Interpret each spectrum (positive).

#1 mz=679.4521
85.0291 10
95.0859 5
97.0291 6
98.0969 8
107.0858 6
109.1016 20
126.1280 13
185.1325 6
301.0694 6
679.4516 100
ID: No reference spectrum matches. Candidate ion formulas, none certain: C37H63N2O9+ (91% of fragment height). By mass alone: 126.1280 C8H16N+, 109.1016 C8H13+, 107.0858 C8H11+, 98.0969 C6H12N+, 97.0291 C5H5O2+, 95.0859 C7H11+, 85.0291 C4H5O2+. CE 27.5.

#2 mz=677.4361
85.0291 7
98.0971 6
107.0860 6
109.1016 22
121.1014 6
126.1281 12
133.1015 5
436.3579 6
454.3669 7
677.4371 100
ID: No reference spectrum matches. Candidate ion formulas, none certain: C37H61N2O9+ (91% of fragment height). By mass alone: 133.1015 C10H13+, 126.1281 C8H16N+, 121.1014 C9H13+, 109.1016 C8H13+, 107.0860 C8H11+, 98.0971 C6H12N+, 85.0291 C4H5O2+. CE 27.5.

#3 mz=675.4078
166.0692 1
208.9484 1
235.9898 1
317.0954 1
341.2311 1 C17H34NaO5+
411.2023 1 C21H31O8+
525.9892 1
619.0269 1
657.3967 7 C36H58NaO9+ loss of H2O
675.4076 100 C36H60NaO10+ precursor
ID: Tentative composition C36H60NaO10+. Estimated probability 0.84. CE 27.5.
Possible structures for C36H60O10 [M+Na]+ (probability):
- CC(C)(O)C1CCC(C)(C2C(O)CC3(C)C4CC(O)C5C(C)(C)C(OC6OC(CO)C(O)C(O)C6O)CCC56CC46CCC23C)O1 0.14
- CC(C)(O)C1CCC(C)(C2C(O)CC3(C)C4CCC5C(C)(C)C(OC6OC(CO)C(O)C(O)C6O)CCC56CC46CCC23CO)O1 0.04
- not listed 0.82

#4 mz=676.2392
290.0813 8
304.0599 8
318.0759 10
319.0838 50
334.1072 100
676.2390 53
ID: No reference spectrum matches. Candidate ion formulas, none certain: C36H38NO12+ (100% of fragment height). Under C36H38NO12+: fragment formulas: 334.1072 C20H16NO4+, 318.0759 C19H12NO4+, 304.0599 C18H10NO4+, 290.0813 C18H12NO3+. CE 27.5.

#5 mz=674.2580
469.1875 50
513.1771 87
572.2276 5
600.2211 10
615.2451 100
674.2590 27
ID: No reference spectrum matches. Candidate ion formulas, none certain: C35H41NNaO11+ (100% of fragment height). CE 27.5.

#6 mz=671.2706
241.0957 12 C11H15NO5+•
241.1345 10 C15H17N2O+
269.1281 34 C16H17N2O2+
319.0705 18
479.2076 13
537.2148 14
621.2346 21 C35H33N4O7+ loss of CH6O2
639.2458 20 C35H35N4O8+ loss of CH4O
653.2634 10 C36H37N4O8+ loss of H2O
671.2717 100 C36H39N4O9+ precursor
ID: Ion C36H39N4O9+, likely [M+H]+ of C36H38N4O9; structure open. Estimated probability 0.83. CE 27.5.

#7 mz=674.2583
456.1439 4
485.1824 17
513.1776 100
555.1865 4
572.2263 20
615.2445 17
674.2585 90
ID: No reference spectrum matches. Candidate ion formulas, none certain: C35H41NNaO11+ (100% of fragment height). CE 27.5.

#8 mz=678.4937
67.0551 12 C5H7+
81.0707 14 C6H9+
95.0860 12 C7H11+
111.0444 16 C6H7O2+
137.0598 100 C8H9O2+
231.1747 12 C16H23O+
277.1795 15 C17H25O3+
335.2575 12 C21H35O3+
611.4310 62 C38H59O6+ loss of CH9NO2
643.4566 16 C39H63O7+ loss of H2O + NH3
ID: Ion C39H68NO8+, likely [M+NH4]+ of C39H64O8; structure open. Estimated probability 0.80. CE 27.5.

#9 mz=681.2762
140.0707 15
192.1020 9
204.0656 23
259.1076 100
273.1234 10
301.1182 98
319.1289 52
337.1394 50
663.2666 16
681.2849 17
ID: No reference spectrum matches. Candidate ion formulas, none certain: C34H41N4O11+ (100% of fragment height). Neutral losses: H2O to 663.2666. By mass alone: 140.0707 C7H10NO2+. CE 27.5.

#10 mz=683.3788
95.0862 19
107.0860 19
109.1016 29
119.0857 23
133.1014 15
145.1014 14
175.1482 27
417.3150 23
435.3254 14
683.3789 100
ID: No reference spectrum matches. Candidate ion formulas, none certain: C39H55O10+ (92% of fragment height). If right, neutral C39H54O10, [M+H]+. Under C39H55O10+: main product ions: 435.3254 C30H43O2+, 417.3150 C30H41O+, 175.1482 C13H19+, 145.1014 C11H13+, 133.1014 C10H13+, 119.0857 C9H11+, 109.1016 C8H13+, 107.0860 C8H11+, 95.0862 C7H11+. CE 27.5.

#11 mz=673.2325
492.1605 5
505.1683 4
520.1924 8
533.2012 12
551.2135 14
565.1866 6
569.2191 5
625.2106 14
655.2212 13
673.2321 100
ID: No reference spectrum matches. Candidate ion formulas, none certain: C29H36F3N4O11+ (100% of fragment height); C35H37N4O8S+ (100% of fragment height). If right, neutral C29H35F3N4O11, [M+H]+. Under C29H36F3N4O11+: peaks explained: 655.2212 C29H34F3N4O10+, 625.2106 C28H32F3N4O9+. CE 27.5.

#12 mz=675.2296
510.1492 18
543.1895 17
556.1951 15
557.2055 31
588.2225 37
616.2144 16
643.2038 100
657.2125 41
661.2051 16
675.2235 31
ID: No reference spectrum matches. Formula: undetermined. Neutral losses: CH4O to 643.2038, C5H8O4 to 543.1895. CE 27.5.

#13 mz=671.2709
462.2063 29 C31H28NO3+
479.2068 12
489.1917 73
520.2111 50
521.2191 22
523.1989 14
621.2339 18 C35H33N4O7+ loss of CH6O2
635.2493 18 C36H35N4O7+ loss of 2 H2O
653.2562 12
671.2711 100 C36H39N4O9+ precursor
ID: Tentative composition C36H39N4O9+. Estimated probability 0.59. CE 27.5.

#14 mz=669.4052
81.0706 82 C6H9+
85.0291 56 C4H5O2+
95.0861 86 C7H11+
107.0860 37 C8H11+
109.1017 63 C8H13+
121.1014 45 C9H13+
123.1173 40 C9H15+
149.1326 56 C11H17+
163.1480 40 C12H19+
291.2684 100 C20H35O+
ID: Ion C32H61O14+, likely [M+H]+ of C32H60O14; structure open. Estimated probability 0.89. CE 27.5.

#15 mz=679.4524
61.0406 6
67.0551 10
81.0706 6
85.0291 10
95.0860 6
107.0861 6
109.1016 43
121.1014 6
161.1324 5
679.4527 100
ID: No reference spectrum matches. Candidate ion formulas, none certain: C37H63N2O9+ (81% of fragment height). By mass alone: 161.1324 C12H17+, 121.1014 C9H13+, 109.1016 C8H13+, 107.0861 C8H11+, 95.0860 C7H11+, 85.0291 C4H5O2+, 81.0706 C6H9+. CE 27.5.

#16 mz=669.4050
69.0707 23 C5H9+
81.0706 61 C6H9+
85.0655 77 C5H9O+
95.0861 53 C7H11+
107.0861 32 C8H11+
109.1016 52 C8H13+
123.1170 57 C9H15+
137.1330 31 C10H17+
149.1328 32 C11H17+
291.2679 100 C20H35O+
ID: Ion C32H61O14+, likely [M+H]+ of C32H60O14; structure open. Estimated probability 0.87. CE 27.5.

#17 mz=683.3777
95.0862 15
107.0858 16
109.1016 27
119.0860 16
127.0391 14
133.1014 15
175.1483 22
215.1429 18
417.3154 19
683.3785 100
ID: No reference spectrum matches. Candidate ion formulas, none certain: C39H55O10+ (88% of fragment height). If right, neutral C39H54O10, [M+H]+. Under C39H55O10+: fragment formulas: 417.3154 C30H41O+, 215.1429 C15H19O+, 175.1483 C13H19+, 133.1014 C10H13+, 127.0391 C6H7O3+, 119.0860 C9H11+, 109.1016 C8H13+, 107.0858 C8H11+, 95.0862 C7H11+. CE 27.5.

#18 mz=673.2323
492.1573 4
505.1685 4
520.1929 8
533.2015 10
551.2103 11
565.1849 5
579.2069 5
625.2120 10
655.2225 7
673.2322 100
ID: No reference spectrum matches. Candidate ion formulas, none certain: C29H36F3N4O11+ (100% of fragment height); C35H37N4O8S+ (100% of fragment height). If right, neutral C29H35F3N4O11, [M+H]+. Under C29H36F3N4O11+: main product ions: 655.2225 C29H34F3N4O10+, 625.2120 C28H32F3N4O9+, 565.1849 C26H30FN2O11+. Neutral losses: H2O to 655.2225. CE 27.5.

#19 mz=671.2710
437.1979 10
475.2122 14
491.2029 10 C24H31N2O9+ loss of C12H8N2
522.2258 27
523.2364 11
524.2404 13 C28H34N3O7+ loss of C8H5NO2
551.2230 16
611.2484 19
627.2819 20 C35H39N4O7+ loss of CO2
639.2443 100 C35H35N4O8+ loss of CH4O
ID: Tentative composition C36H39N4O9+. Estimated probability 0.81. CE 27.5.

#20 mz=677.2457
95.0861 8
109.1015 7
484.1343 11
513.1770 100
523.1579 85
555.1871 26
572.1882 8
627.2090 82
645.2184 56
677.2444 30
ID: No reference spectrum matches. Candidate ion formulas, none certain: C34H37N4O11+ (92% of fragment height). By mass alone: 109.1015 C8H13+, 95.0861 C7H11+. CE 27.5.

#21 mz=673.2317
85.0291 6 C4H5O2+
109.0288 6 C6H5O2+
127.0391 8 C6H7O3+
507.1875 4 C25H31O11+ loss of C3H11NaO6
523.1796 5 C23H32NaO12+ loss of C5H10O5
551.2114 15
569.2218 5
597.2165 5 C26H38NaO14+ loss of C2H4O3
655.2239 4 C28H40NaO16+ loss of H2O
673.2328 100 C28H42NaO17+ precursor
ID: Tentative composition C28H42NaO17+. Estimated probability 0.62. CE 27.5.

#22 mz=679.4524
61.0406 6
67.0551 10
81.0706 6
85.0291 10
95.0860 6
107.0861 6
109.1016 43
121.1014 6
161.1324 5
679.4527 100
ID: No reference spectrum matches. Candidate ion formulas, none certain: C37H63N2O9+ (81% of fragment height). By mass alone: 161.1324 C12H17+, 121.1014 C9H13+, 109.1016 C8H13+, 107.0861 C8H11+, 95.0860 C7H11+, 85.0291 C4H5O2+, 81.0706 C6H9+. CE 27.5.

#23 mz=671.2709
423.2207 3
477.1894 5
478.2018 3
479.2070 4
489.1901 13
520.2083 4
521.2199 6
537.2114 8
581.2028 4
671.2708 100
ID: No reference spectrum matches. Candidate ion formulas, none certain: C36H39N4O9+ (96% of fragment height). CE 27.5.

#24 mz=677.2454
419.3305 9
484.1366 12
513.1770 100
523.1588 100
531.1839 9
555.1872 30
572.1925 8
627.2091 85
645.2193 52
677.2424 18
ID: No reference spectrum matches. Candidate ion formulas, none certain: C34H37N4O11+ (91% of fragment height). Neutral losses: CH4O to 645.2193. CE 27.5.

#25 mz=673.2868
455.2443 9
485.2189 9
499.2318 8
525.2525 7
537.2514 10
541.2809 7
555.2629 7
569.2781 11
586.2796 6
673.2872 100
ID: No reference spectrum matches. Formula: undetermined. CE 27.5.

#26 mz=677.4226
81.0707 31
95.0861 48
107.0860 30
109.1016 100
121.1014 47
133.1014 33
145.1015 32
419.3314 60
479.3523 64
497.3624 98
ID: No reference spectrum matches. Candidate ion formulas, none certain: C33H61N2O12+ (83% of fragment height). If right, neutral C33H60N2O12, [M+H]+. Under C33H61N2O12+: peaks explained: 497.3624 C32H49O4+, 479.3523 C32H47O3+, 419.3314 C30H43O+, 145.1015 C11H13+, 133.1014 C10H13+, 121.1014 C9H13+, 109.1016 C8H13+, 107.0860 C8H11+, 95.0861 C7H11+, 81.0707 C6H9+. CE 27.5.

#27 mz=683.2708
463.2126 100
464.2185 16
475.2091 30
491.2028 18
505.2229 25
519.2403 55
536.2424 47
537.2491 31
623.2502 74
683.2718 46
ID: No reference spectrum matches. Candidate ion formulas, none certain: C37H39N4O9+ (100% of fragment height). Neutral losses: C2H4O2 to 623.2502. CE 27.5.

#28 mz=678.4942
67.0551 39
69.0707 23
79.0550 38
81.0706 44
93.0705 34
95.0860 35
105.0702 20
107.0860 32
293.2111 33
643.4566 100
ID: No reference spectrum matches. Formula: undetermined. Neutral losses: H2O + NH3 to 643.4566. By mass alone: 107.0860 C8H11+, 105.0702 C8H9+, 95.0860 C7H11+, 93.0705 C7H9+, 81.0706 C6H9+. CE 27.5.

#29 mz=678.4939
67.0551 100 C5H7+
79.0551 67 C6H7+
81.0705 87 C6H9+
91.0549 60 C7H7+
93.0704 70 C7H9+
95.0860 67 C7H11+
105.0704 69 C8H9+
107.0861 71 C8H11+
131.0858 60 C10H11+
625.4432 57
ID: Tentative composition C39H68NO8+. Estimated probability 0.65. CE 27.5.

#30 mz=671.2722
237.1399 4 C16H17N2+
501.1937 4
515.2057 4
525.2493 5
533.2158 4
569.2429 9 C34H35NO7+•
621.2341 58 C35H33N4O7+ loss of CH6O2
639.2435 40
653.2614 13 C36H37N4O8+ loss of H2O
671.2718 100 C36H39N4O9+ precursor
ID: Tentative composition C36H39N4O9+. Estimated probability 0.53. CE 27.5.

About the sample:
Source given for the study: Astragalus membranaceus
Acquired on: Q Exactive
Study: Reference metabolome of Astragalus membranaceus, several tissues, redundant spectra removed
